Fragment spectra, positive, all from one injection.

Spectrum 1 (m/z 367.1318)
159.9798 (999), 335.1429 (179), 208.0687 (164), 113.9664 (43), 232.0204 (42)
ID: Ion formula C17H23N2O5S+; adduct and structure open. A better scan would help confirm this. Some main peaks are unassigned, so the spectrum may be mixed. Eluted at 3.9 min.

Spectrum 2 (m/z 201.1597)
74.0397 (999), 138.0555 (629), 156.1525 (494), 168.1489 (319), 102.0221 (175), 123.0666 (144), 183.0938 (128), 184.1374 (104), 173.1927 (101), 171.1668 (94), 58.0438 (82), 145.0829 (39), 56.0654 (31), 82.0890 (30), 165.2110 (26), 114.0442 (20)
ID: Not annotated. Eluted at 3.9 min.

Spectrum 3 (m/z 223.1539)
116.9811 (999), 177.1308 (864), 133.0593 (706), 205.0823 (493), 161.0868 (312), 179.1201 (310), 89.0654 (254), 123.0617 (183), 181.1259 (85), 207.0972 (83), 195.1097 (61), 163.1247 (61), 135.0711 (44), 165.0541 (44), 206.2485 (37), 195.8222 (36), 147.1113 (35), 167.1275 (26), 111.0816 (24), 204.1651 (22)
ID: Ion formula C10H23O5+; adduct and structure open. A better scan would help confirm this. Some main peaks are unassigned, so the spectrum may be mixed. Eluted at 3.9 min.

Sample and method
Species: Homo sapiens
MS platform: LTQ Orbitrap Velos
Sample: treatment: MERS-CoV delta4b mutant infection; time: 0 hours; material: Calu-3 2B4 cells; method: lipidomics, positive mode
Data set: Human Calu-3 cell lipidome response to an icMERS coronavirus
